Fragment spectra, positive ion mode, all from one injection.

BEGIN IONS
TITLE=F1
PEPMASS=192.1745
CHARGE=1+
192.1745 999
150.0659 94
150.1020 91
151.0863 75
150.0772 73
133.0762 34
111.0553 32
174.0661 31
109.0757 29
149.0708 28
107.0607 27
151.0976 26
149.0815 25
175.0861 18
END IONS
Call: Composition C13H22N+; not identified further. A better scan would help confirm this. RT 704 s.

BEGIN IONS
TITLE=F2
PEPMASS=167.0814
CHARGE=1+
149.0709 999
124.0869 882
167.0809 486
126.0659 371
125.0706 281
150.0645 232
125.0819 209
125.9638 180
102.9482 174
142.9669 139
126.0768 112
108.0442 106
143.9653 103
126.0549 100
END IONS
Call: Losses from the precursor: H2O to 149.0709, C2H2O to 125.0706. Ion formula probably C8H11N2O2+. The call may need more than this one scan. RT 705 s.

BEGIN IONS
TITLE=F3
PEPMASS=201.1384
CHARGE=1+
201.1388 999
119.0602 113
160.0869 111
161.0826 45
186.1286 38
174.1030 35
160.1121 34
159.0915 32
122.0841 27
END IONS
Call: Losses from the precursor: C3H6 to 159.0915. Assigned ions: 160.1121 C11H14N+, 119.0602 C7H7N2+. Ion formula probably C13H17N2+. RT 705 s.

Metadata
Species: Rattus
Instrument: Q Exactive
Preparation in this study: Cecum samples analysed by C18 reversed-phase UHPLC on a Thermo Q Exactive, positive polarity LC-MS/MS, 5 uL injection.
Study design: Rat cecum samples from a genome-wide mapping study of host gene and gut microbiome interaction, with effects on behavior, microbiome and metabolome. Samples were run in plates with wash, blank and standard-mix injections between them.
Material: cecum
Method: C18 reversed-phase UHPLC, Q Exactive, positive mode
Data set: SEED - Rat Cecum
